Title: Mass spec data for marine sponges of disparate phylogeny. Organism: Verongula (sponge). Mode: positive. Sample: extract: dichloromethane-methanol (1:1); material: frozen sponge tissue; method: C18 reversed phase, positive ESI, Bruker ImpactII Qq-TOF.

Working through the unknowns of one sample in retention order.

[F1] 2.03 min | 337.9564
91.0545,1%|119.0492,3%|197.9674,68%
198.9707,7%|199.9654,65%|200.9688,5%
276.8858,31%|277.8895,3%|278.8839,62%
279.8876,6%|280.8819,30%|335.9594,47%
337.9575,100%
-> Reads as inorganic or metal-containing ion. Confidence 0.80.

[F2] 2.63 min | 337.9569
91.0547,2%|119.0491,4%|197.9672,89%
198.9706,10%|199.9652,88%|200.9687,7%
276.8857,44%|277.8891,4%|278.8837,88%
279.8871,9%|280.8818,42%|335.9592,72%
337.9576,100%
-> Reads as inorganic or metal-containing ion. Confidence 0.80.

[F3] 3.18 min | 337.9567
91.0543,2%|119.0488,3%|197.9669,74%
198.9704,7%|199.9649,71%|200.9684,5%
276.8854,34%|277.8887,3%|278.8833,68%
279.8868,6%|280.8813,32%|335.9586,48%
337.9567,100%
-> Reads as inorganic or metal-containing ion. Confidence 0.80.

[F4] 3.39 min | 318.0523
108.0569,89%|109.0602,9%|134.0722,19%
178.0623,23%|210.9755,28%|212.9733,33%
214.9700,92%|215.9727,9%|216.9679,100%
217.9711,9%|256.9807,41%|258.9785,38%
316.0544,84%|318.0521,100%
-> Reads as inorganic or metal-containing ion. Confidence 0.80.

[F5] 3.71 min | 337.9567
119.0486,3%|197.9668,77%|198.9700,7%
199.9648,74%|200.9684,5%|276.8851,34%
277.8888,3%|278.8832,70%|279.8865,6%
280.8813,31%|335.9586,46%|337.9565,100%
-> Reads as inorganic or metal-containing ion. Confidence 0.80.

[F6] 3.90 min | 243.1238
69.0451,2%|112.0508,4%|114.0661,100% C4H8N3O+
115.0686,5%|130.0649,32% C9H8N+|131.0679,4%
132.0814,4% C9H10N+|159.0916,7% C10H11N2+ loss of C3H4N2O|243.1237,42% precursor
-> Tentative composition C13H15N4O+. Confidence 0.53.

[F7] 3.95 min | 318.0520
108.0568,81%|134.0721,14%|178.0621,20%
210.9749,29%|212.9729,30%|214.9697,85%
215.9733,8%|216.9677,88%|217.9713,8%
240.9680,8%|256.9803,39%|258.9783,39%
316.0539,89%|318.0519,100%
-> Reads as inorganic or metal-containing ion. Confidence 0.80.

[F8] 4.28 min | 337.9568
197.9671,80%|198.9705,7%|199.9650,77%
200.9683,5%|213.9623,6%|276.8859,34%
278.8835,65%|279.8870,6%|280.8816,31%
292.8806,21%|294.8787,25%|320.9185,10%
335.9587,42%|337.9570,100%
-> Reads as inorganic or metal-containing ion. Confidence 0.80.

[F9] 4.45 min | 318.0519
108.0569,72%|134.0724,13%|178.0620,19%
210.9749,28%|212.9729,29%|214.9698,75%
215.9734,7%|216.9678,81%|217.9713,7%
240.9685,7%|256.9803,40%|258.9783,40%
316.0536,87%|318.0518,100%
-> Reads as inorganic or metal-containing ion. Confidence 0.80.

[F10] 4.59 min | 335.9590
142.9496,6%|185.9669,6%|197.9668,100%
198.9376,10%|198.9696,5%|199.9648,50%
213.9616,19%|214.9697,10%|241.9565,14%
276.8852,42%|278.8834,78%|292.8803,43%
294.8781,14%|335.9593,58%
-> Reads as inorganic or metal-containing ion. Confidence 0.80.

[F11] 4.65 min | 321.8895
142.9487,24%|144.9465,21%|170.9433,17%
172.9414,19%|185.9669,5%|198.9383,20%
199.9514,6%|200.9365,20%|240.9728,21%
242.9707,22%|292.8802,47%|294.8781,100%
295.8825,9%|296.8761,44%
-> Reads as inorganic or metal-containing ion. Confidence 0.80.

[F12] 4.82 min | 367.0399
68.0500,3%|82.0528,4%|83.0607,2%
95.0604,100% C5H7N2+|96.0639,5%|112.0868,21% C5H10N3+
138.0659,22% C6H8N3O+|165.0763,5%|184.9591,15%
186.9572,11%|292.8806,2%|294.8784,4%
296.8766,6%|367.0394,78% precursor
-> [M+H]+ of C14H15BrN4O3; best candidate, uncertain: O=C(NCCc1cnc[nH]1)C(Cc1ccc(O)c(Br)c1)=NO. Confidence 0.54.
Chance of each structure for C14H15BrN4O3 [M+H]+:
O=C(NCCc1cnc[nH]1)C(Cc1ccc(O)c(Br)c1)=NO 0.54
none of these 0.46

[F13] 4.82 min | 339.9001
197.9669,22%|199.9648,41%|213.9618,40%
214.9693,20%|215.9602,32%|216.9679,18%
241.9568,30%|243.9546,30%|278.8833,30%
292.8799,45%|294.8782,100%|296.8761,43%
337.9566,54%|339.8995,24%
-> Reads as inorganic or metal-containing ion. Confidence 0.80.

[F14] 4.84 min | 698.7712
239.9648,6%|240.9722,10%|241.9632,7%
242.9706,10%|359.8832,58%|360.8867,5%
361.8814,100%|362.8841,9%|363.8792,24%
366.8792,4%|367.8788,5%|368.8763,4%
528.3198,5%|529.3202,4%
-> Reads as inorganic or metal-containing ion. Confidence 0.80.

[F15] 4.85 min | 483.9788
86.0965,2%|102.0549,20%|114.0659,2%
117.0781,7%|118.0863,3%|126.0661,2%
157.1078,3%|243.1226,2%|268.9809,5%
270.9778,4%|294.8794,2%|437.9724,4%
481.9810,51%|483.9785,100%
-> Low-mass fragments fit 118.0863 C5H12NO2+, 102.0549 C4H8NO2+.

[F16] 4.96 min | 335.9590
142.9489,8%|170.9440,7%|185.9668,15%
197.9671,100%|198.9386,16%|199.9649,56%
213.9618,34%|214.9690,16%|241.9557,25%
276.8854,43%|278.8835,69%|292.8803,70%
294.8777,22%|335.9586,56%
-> Reads as inorganic or metal-containing ion. Confidence 0.80.

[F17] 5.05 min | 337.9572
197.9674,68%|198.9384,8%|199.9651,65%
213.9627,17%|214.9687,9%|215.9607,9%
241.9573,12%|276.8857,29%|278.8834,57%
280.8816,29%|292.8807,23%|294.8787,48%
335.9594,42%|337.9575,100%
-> Reads as inorganic or metal-containing ion. Confidence 0.80.

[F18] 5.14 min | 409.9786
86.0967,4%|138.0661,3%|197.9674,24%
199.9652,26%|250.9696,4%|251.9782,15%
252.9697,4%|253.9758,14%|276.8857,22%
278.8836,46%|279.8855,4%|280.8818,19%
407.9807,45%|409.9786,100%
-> Reads as inorganic or metal-containing ion. Confidence 0.80.

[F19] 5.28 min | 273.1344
130.0649,7% C9H8N+|142.0610,9% C5H8N3O2+|155.0602,13% C10H7N2+
157.0757,34% C10H9N2+|158.0788,4%|167.0602,2%
184.0867,3%|185.0708,5% C11H9N2O+ loss of C3H8N2O|196.0868,4% C12H10N3+ loss of C2H7NO2
241.1079,100% C13H13N4O+ loss of CH4O|242.1109,15%|273.1344,7% precursor
-> Tentative composition C14H17N4O2+. Another ion of the same compound would help confirm this. Confidence 0.52.

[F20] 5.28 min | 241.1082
114.0659,2% C4H8N3O+|130.0650,14% C9H8N+|142.0647,1%
155.0601,16% C10H7N2+ loss of C3H6N2O|156.0650,2%|157.0758,32% C10H9N2+ loss of C3H4N2O
158.0789,3%|167.0603,2% C11H7N2+ loss of C2H6N2O|169.0756,1% C11H9N2+ loss of C2H4N2O
182.0711,2% C11H8N3+ loss of C2H5NO|184.0868,2% C11H10N3+ loss of C2H3NO|185.0706,2% C11H9N2O+ loss of C2H4N2
196.0866,3% C12H10N3+ loss of CH3NO|241.1080,100% precursor
-> Likely formula C13H12N4O ([M+H]+, ion C13H13N4O+). Confidence 0.89.
Chance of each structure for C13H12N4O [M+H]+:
CN1C(=N)NC(=Cc2c[nH]c3ccccc23)C1=O 0.25
CNc1nc(O)c(C=C2C=Nc3ccccc32)[nH]1 0.19
5-isoquinolin-4-yl-2-methyliminoimidazolidin-4-one, CN=C1NC(=O)C(c2cncc3ccccc23)N1 0.07
CN1C(=N)NC(=O)C1=Cc1c[nH]c2ccccc12 0.05
none of these 0.44

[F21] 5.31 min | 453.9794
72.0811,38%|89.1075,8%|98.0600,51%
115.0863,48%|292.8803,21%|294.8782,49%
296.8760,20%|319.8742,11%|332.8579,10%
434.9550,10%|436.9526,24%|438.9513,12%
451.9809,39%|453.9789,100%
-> Reads as inorganic or metal-containing ion. Confidence 0.80.

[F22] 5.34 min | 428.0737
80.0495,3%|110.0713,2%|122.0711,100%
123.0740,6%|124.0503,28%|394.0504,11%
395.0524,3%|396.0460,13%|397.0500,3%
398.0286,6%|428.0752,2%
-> Low-mass fragments fit 124.0503 C5H6N3O+, 122.0711 C6H8N3+.

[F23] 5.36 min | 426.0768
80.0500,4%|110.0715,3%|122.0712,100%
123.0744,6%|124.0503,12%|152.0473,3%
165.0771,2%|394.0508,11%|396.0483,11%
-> Neutral losses: CH4O to 394.0508. Low-mass fragments fit 124.0503 C5H6N3O+, 122.0712 C6H8N3+. Candidate ion formulas, none certain: C20H16N3O6S+ (71% of fragment height).

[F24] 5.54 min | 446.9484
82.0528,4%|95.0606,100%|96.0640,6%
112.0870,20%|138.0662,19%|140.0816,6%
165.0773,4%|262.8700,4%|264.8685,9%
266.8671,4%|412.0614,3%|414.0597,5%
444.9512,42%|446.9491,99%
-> Low-mass fragments fit 140.0816 C6H10N3O+, 138.0662 C6H8N3O+, 112.0870 C5H10N3+, 95.0606 C5H7N2+.

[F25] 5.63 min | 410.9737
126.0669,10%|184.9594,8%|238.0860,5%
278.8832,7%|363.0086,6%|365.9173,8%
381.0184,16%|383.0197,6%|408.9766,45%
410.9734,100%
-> Reads as inorganic or metal-containing ion. Confidence 0.80.

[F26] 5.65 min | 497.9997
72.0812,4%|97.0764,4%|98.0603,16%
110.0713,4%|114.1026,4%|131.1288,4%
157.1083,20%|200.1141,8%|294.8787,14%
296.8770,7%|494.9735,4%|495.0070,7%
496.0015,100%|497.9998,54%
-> Low-mass fragments fit 157.1083 C6H13N4O+, 98.0603 C5H8NO+.

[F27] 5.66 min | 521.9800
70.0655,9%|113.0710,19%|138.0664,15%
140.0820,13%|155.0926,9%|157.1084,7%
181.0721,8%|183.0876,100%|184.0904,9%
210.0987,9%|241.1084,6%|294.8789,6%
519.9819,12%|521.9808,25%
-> Low-mass fragments fit 157.1084 C6H13N4O+, 155.0926 C6H11N4O+, 140.0820 C6H10N3O+, 138.0664 C6H8N3O+, 113.0710 C5H9N2O+, 70.0655 C4H8N+.

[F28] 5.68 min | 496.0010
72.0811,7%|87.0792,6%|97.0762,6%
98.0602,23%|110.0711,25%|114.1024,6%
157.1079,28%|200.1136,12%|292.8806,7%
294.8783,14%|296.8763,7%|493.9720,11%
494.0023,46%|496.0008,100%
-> Low-mass fragments fit 114.1024 C5H12N3+, 110.0711 C5H8N3+, 97.0762 C5H9N2+, 72.0811 C4H10N+.

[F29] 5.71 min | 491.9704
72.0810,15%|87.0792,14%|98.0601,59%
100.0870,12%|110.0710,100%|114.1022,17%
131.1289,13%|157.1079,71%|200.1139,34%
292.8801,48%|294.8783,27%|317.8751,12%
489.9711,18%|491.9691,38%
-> Low-mass fragments fit 131.1289 C5H15N4+, 114.1022 C5H12N3+, 110.0710 C5H8N3+, 100.0870 C4H10N3+, 72.0810 C4H10N+.
